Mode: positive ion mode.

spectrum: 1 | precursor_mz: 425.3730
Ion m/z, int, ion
307.2628, 201, C20H35O2+
308.2600, 51, C19H34NO2+
322.3105, 999, C21H40NO+
323.3133, 323, 
324.3208, 75, 
419.1728, 53, 
[M+H]+ of C25H48N2O3; a weak lead is CCCCCCCCC=CCCCCCCCC(=O)NCCC[N+](C)(C)CC(=O)[O-] or something close to it. Estimated probability 0.68. Observed at 7.9 min.
Candidates for C25H48N2O3 [M+H]+, with the chance of each: 0.68 CCCCCCCCC=CCCCCCCCC(=O)NCCC[N+](C)(C)CC(=O)[O-]; 0.32 none of these

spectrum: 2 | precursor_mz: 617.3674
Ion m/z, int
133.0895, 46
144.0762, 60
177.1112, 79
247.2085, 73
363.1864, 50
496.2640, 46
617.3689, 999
Ion formula probably C33H54NaO9+. This ion alone may not settle the call. Estimated probability 0.80. Observed at 8.1 min.

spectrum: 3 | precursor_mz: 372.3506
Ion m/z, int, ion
283.2652, 999, C18H35O2+
284.2678, 133, 
285.2698, 18, 
310.3102, 17, 
313.2746, 125, C19H37O3+
314.2769, 17, 
372.3485, 267, C22H46NO3+ (precursor)
[M]+ of C22H46NO3; a weak lead is 2-hexadecanoyloxyethyl-(2-hydroxyethyl)-dimethylazanium, CCCCCCCCCCCCCCCC(=O)OCC[N+](C)(C)CCO or something close to it. Class: Organonitrogen compounds. Estimated probability 0.62. Observed at 8.2 min.
Candidates for C22H46NO3 [M]+, with the chance of each: 0.62 2-hexadecanoyloxyethyl-(2-hydroxyethyl)-dimethylazanium, CCCCCCCCCCCCCCCC(=O)OCC[N+](C)(C)CCO; 0.38 none of these

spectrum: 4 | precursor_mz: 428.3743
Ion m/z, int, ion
109.1006, 11, 
309.2794, 999, C20H37O2+
310.2818, 205, 
311.2826, 42, 
428.3716, 106, C25H50NO4+ (precursor)
[M]+ of C25H50NO4; a weak lead is CCCCCCCCC=CCCCCCCCC(=O)OCC[N+](C)(CCO)CCO or something close to it. Estimated probability 0.59. Observed at 8.2 min.
Candidates for C25H50NO4 [M]+, with the chance of each: 0.59 CCCCCCCCC=CCCCCCCCC(=O)OCC[N+](C)(CCO)CCO; 0.41 none of these

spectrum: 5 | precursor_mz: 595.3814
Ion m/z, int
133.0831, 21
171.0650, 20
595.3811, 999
Ion formula probably C33H55O9+. This scan alone may not settle the call. Observed at 8.3 min.

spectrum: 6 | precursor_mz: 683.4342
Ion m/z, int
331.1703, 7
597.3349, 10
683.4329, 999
Ion formula probably C37H63O11+. This scan alone may not settle the call. Observed at 8.3 min.

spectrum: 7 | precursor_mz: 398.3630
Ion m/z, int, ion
95.0846, 21, 
121.0645, 12, 
133.1010, 10, 
135.1179, 10, 
149.1333, 13, 
309.2794, 999, C20H37O2+
310.2828, 230, 
311.2839, 36, 
398.3632, 108, C24H48NO3+ (precursor)
[M]+ of C24H48NO3; a weak lead is CCCCCCCCC=CCCCCCCCC(=O)OCC[N+](C)(C)CCO or something close to it. Class: Fatty Acyls. Estimated probability 0.58. Observed at 8.4 min.
Candidates for C24H48NO3 [M]+, with the chance of each: 0.58 CCCCCCCCC=CCCCCCCCC(=O)OCC[N+](C)(C)CCO; 0.42 none of these

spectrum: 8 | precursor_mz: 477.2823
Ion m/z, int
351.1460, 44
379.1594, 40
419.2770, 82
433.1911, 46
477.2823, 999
Ion formula probably C25H42NaO7+. Observed at 8.4 min.

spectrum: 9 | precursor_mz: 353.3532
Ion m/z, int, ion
309.3281, 56, C20H41N2+
310.3344, 31, 
324.3269, 129, C21H42NO+
325.3273, 42, 
338.3409, 32, 
351.3335, 35, 
353.3540, 999, C22H45N2O+ (precursor)
C22H45N2O+; most likely C22H44N2O as [M+H]+. No structure assigned. Estimated probability 0.76. Observed at 8.5 min.
Candidates, with the chance of each: 0.43 2-(2-heptadecyl-4,5-dihydroimidazol-1-yl)ethanol, CCCCCCCCCCCCCCCCCC1=NCCN1CCO as [M+H]+; 0.04 CCCCCCCCCCCCCCCC1=NCC[N+]1(CC)CCO as [M]+; 0.53 none of these

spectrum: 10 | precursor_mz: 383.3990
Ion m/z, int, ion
111.1215, 19, 
142.9391, 23, 
297.2779, 277, 
298.2785, 19, 
324.3258, 999, C21H42NO+
325.3297, 197, 
326.3237, 35, 
327.2867, 50, 
[M]+ of C24H51N2O; a weak lead is trimethyl-[3-(octadecanoylamino)propyl]azanium, CCCCCCCCCCCCCCCCCC(=O)NCCC[N+](C)(C)C or something close to it. Class: Fatty Acyls. Estimated probability 0.51. Observed at 8.5 min.
Candidates for C24H51N2O [M]+, with the chance of each: 0.42 trimethyl-[3-(octadecanoylamino)propyl]azanium, CCCCCCCCCCCCCCCCCC(=O)NCCC[N+](C)(C)C; 0.04 trimethyl-[2-[methyl(octadecanoyl)amino]ethyl]azanium, CCCCCCCCCCCCCCCCCC(=O)N(C)CC[N+](C)(C)C; 0.54 none of these

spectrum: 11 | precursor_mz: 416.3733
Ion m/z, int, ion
121.0641, 13, 
283.2634, 999, C18H35O2+
284.2663, 144, 
285.2684, 20, 
293.1369, 21, 
297.2787, 42, C19H37O2+
298.2832, 22, 
395.1803, 20, 
416.3750, 88, C24H50NO4+ (precursor)
Ion formula probably C24H50NO4+. Estimated probability 0.71. Observed at 8.5 min.

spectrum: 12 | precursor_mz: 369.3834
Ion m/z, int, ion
283.2645, 42, 
324.3255, 999, C21H42NO+
325.3281, 169, 
350.3400, 94, 
351.3382, 38, 
369.3832, 195, C23H49N2O+ (precursor)
[M+H]+ of C23H48N2O; probably Stearamidopropyl dimethylamine, CCCCCCCCCCCCCCCCCC(=O)NCCCN(C)C or a near isomer. Estimated probability 0.79. Observed at 8.6 min.
Candidates for C23H48N2O [M+H]+, with the chance of each: 0.79 Stearamidopropyl dimethylamine, CCCCCCCCCCCCCCCCCC(=O)NCCCN(C)C; 0.21 none of these

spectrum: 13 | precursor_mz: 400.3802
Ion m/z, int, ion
95.0858, 13, 
109.1016, 12, 
311.2954, 999, C20H39O2+
312.2978, 197, 
313.2993, 23, 
341.3055, 296, C21H41O3+
342.3076, 57, 
400.3796, 675, C24H50NO3+ (precursor)
C24H50NO3+; most likely C24H50NO3 as [M]+. No structure assigned. Estimated probability 0.81. Observed at 8.9 min.

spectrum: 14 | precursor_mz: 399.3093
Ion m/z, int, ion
311.2944, 159, C20H39O2+
312.2973, 25, 
341.3027, 31, C21H41O3+
342.3060, 7, 
399.3094, 999, C21H44NaO5+ (precursor)
[M+Na]+ of C21H44O5; a weak lead is 2-[2-[2-(2-tridecan-7-yloxyethoxy)ethoxy]ethoxy]ethanol, CCCCCCC(CCCCCC)OCCOCCOCCOCCO or something close to it. This ion alone may not settle the call. Estimated probability 0.51. Observed at 9.1 min.

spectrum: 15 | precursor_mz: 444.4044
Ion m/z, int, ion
109.1015, 18, 
311.2946, 999, C20H39O2+
312.2990, 264, 
313.3016, 18, 
444.4047, 124, C26H54NO4+ (precursor)
Ion formula probably C26H54NO4+. Estimated probability 0.68. Observed at 9.3 min.
Candidates for C26H54NO4 [M]+, with the chance of each: 0.11 CCCCCCCCCCCCCCCCCC(=O)OCC[N+](C)(C)CCOCCO (in silico); 0.89 none of these

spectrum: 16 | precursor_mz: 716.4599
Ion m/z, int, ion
133.0869, 61, C6H13O3+
144.0787, 50, 
177.1110, 79, C8H17O4+
309.1902, 38, 
716.4572, 999, C34H70NO12S+ (precursor)
[M+NH4]+ of C34H66O12S; a weak lead is CCCCCCCCC=CCCCCCCCCOCCOCCOCCOCCOCCOCCOCCOC(=O)CS(=O)(=O)O or something close to it. This scan alone may not settle the call. Estimated probability 0.59. Observed at 9.8 min.
Candidates for C34H66O12S [M+NH4]+, with the chance of each: 0.59 CCCCCCCCC=CCCCCCCCCOCCOCCOCCOCCOCCOCCOCCOC(=O)CS(=O)(=O)O; 0.41 none of these

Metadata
Species named by the depositors: Homo sapiens
Acquired on: maXis
Health: no asthma
Material: child mattress dust
Dataset: Mattress Dust
